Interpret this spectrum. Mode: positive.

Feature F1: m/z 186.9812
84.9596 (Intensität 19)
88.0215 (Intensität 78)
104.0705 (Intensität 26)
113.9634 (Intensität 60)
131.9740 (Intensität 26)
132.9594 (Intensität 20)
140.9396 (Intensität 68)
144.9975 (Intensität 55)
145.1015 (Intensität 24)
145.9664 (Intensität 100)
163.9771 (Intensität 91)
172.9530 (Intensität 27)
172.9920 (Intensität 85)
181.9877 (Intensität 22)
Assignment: Likely inorganic or metal-containing ion. Estimated probability 0.65. Eluted at 51 s.

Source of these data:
Instrument: Q Exactive
Sample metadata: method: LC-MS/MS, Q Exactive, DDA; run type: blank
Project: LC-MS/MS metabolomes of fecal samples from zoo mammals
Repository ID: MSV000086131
